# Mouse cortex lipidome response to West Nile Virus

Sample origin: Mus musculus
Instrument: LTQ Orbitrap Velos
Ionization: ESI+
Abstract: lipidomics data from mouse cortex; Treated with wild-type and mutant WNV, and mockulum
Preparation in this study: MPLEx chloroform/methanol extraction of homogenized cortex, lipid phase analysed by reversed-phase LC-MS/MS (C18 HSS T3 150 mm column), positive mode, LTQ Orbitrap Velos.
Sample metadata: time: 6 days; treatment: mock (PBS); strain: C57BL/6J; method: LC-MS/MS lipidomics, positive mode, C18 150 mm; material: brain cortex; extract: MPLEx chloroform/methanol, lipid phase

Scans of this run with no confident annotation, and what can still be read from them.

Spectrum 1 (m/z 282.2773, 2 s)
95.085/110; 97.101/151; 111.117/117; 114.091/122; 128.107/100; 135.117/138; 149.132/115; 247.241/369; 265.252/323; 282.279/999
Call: Tentatively the lipid FA 18:1 amide (C18H35NO, [M+H]+). Confidence 0.50.
Assigned peaks: 95.085 C7H11+ (loss of C11H25NO); 97.101 C7H13+ (loss of C11H23NO); 111.117 C8H15+ (loss of C10H21NO); 114.091 C6H12NO+ (loss of C12H24); 128.107 C7H14NO+ (loss of C11H22); 135.117 C10H15+ (loss of C8H21NO); 149.132 C11H17+ (loss of C7H19NO); 247.241 C18H31+ (loss of H2O + NH3); 265.252 C18H33O+ (loss of NH3); 282.279 C18H36NO+ precursor

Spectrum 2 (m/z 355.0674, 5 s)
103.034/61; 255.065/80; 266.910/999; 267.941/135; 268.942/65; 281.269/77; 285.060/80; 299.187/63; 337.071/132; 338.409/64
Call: Likely siloxane background ion. A better scan would help confirm this. Confidence 0.93.

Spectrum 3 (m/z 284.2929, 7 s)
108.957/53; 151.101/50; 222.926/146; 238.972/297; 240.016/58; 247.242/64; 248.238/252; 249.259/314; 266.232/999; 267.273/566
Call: Best ion formula, uncertain: C18H38NO+.

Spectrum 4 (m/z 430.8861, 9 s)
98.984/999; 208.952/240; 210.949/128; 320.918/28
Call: Likely inorganic or metal-containing ion. Confidence 0.80.

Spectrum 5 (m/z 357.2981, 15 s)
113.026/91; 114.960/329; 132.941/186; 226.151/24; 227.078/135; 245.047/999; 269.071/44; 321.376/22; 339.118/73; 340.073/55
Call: Best ion formula, uncertain: C21H41O4+. A better scan would help confirm this. Much of the strong signal is not assigned to this ion.

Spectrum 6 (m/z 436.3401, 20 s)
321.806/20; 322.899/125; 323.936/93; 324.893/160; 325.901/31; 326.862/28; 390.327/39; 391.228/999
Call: Best ion formula, uncertain: C26H46NO4+. A better scan would help confirm this. Much of the strong signal is not assigned to this ion.

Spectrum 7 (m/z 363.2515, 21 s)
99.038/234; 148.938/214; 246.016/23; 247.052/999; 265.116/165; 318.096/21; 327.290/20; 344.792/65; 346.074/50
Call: Best ion formula, uncertain: C22H35O4+. A better scan would help confirm this. Much of the strong signal is not assigned to this ion.

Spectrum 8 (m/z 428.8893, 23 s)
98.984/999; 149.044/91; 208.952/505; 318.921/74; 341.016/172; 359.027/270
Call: [M+H]+ of C9H15Cl6O4P; probably Tris(1,3-dichloro-2-propyl) phosphate, O=P(OC(CCl)CCl)(OC(CCl)CCl)OC(CCl)CCl or a near isomer. Confidence 0.77.
Assigned peaks: 208.952 C3H8Cl2O4P+
Chance of each structure for C9H15Cl6O4P [M+H]+: 0.40 Tris(1,3-dichloro-2-propyl) phosphate, O=P(OC(CCl)CCl)(OC(CCl)CCl)OC(CCl)CCl; 0.60 not listed

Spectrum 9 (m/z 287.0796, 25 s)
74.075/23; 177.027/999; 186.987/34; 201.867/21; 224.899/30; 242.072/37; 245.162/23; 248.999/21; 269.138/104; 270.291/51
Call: Best ion formula, uncertain: C10H15N4O4S+. A better scan would help confirm this. Much of the strong signal is not assigned to this ion.

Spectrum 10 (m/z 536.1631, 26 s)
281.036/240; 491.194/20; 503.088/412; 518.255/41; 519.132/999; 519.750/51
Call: Likely siloxane background ion. A better scan would help confirm this. Confidence 0.93.

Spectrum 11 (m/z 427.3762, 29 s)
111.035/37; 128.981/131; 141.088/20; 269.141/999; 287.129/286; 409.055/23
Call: Composition C26H51O4+; not identified further. A better scan would help confirm this. Much of the strong signal is not assigned to this ion.

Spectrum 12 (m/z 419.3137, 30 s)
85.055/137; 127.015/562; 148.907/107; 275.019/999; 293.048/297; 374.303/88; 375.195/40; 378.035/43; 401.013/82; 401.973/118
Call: Best ion formula, uncertain: C26H43O4+. A better scan would help confirm this. Much of the strong signal is not assigned to this ion.

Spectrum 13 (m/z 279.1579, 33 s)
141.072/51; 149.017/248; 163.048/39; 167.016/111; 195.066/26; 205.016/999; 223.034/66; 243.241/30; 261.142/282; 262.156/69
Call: Composition C16H23O4+; not identified further. A better scan would help confirm this. Much of the strong signal is not assigned to this ion.

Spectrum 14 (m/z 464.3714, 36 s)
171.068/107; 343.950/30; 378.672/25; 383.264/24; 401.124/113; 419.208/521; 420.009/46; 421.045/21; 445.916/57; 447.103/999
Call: Composition C28H50NO4+; not identified further. A better scan would help confirm this. Much of the strong signal is not assigned to this ion.

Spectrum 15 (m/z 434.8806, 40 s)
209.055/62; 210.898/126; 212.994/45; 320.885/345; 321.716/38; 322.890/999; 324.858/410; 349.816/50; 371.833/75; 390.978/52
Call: Likely inorganic or metal-containing ion. Confidence 0.65.

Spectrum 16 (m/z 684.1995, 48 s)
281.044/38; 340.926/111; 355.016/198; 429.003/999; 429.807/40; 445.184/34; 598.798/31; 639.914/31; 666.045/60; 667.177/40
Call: Likely siloxane background ion. A better scan would help confirm this. Confidence 0.93.

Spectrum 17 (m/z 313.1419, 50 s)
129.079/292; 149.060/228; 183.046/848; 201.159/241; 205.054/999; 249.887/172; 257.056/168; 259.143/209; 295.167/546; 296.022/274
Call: Best ion formula, uncertain: C19H21O4+. A better scan would help confirm this.

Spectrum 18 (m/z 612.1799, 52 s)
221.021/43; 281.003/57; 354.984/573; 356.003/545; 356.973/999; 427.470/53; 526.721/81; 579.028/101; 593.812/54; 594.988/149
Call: Likely siloxane background ion. A better scan would help confirm this. Confidence 0.93.

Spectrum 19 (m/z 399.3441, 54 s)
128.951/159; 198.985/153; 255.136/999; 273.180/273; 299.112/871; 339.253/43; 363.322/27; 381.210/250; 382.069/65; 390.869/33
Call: Composition C24H47O4+; not identified further. A better scan would help confirm this. Much of the strong signal is not assigned to this ion.

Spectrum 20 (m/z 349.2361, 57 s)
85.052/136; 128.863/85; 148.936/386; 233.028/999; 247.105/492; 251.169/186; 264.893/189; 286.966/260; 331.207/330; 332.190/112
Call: Best ion formula, uncertain: C21H33O4+. A better scan would help confirm this. Much of the strong signal is not assigned to this ion.

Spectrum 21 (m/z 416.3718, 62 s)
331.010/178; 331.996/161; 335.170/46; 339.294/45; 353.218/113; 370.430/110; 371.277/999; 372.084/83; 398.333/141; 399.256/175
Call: Best ion formula, uncertain: C24H50NO4+. Much of the strong signal is not assigned to this ion.

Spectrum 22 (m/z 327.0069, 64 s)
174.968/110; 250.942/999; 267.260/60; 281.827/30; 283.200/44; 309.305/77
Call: Best ion formula, uncertain: C9H19Cl3O4P+. A better scan would help confirm this. Much of the strong signal is not assigned to this ion.

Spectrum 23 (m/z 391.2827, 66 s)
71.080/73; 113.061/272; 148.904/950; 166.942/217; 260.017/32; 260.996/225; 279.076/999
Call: Best ion formula, uncertain: C24H39O4+. A better scan would help confirm this. Much of the strong signal is not assigned to this ion.

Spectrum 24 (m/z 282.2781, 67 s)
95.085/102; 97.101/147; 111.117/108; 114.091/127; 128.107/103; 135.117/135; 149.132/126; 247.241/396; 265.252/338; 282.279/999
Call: Tentatively the lipid FA 18:1 amide (C18H35NO, [M+H]+). Confidence 0.53.
Assigned peaks: 95.085 C7H11+ (loss of C11H25NO); 97.101 C7H13+ (loss of C11H23NO); 111.117 C8H15+ (loss of C10H21NO); 114.091 C6H12NO+ (loss of C12H24); 128.107 C7H14NO+ (loss of C11H22); 135.117 C10H15+ (loss of C8H21NO); 149.132 C11H17+ (loss of C7H19NO); 247.241 C18H31+ (loss of H2O + NH3); 265.252 C18H33O+ (loss of NH3); 282.279 C18H36NO+ precursor

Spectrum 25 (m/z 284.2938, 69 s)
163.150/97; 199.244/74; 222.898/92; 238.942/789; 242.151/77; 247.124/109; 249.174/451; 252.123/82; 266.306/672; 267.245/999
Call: Best ion formula, uncertain: C18H38NO+.

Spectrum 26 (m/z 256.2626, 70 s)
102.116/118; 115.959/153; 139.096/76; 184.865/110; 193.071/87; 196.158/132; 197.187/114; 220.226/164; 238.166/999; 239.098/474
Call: Best ion formula, uncertain: C16H34NO+. A better scan would help confirm this.

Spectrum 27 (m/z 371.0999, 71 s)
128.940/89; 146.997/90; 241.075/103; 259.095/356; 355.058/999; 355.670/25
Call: Likely siloxane background ion. A better scan would help confirm this. Confidence 0.93.

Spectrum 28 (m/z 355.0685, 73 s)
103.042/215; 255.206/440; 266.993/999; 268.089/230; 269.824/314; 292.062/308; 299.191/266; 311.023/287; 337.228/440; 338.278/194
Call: Likely siloxane background ion. A better scan would help confirm this. Confidence 0.93.

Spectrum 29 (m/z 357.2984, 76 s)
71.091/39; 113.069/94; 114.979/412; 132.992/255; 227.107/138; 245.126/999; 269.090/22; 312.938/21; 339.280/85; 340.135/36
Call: Composition C21H41O4+; not identified further. A better scan would help confirm this. Much of the strong signal is not assigned to this ion.

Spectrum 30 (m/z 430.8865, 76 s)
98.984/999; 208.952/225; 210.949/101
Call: Likely inorganic or metal-containing ion. Confidence 0.80.

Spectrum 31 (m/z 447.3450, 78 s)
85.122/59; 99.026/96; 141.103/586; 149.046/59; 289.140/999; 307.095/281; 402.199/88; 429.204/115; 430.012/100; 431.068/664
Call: Best ion formula, uncertain: C28H47O4+. A better scan would help confirm this. Much of the strong signal is not assigned to this ion.

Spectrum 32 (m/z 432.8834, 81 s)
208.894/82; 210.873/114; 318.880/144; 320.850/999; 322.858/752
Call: Likely inorganic or metal-containing ion. Confidence 0.80.

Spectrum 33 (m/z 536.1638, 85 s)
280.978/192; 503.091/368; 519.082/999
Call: Likely siloxane background ion. A better scan would help confirm this. Confidence 0.93.

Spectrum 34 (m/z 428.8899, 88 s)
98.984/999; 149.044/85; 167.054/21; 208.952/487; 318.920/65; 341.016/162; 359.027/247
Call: [M+H]+ of C9H15Cl6O4P; probably Tris(1,3-dichloro-2-propyl) phosphate, O=P(OC(CCl)CCl)(OC(CCl)CCl)OC(CCl)CCl or a near isomer. Likely class: Organic phosphoric acids and derivatives. Confidence 0.77.
Assigned peaks: 208.952 C3H8Cl2O4P+
Chance of each structure for C9H15Cl6O4P [M+H]+: 0.40 Tris(1,3-dichloro-2-propyl) phosphate, O=P(OC(CCl)CCl)(OC(CCl)CCl)OC(CCl)CCl; 0.60 not listed
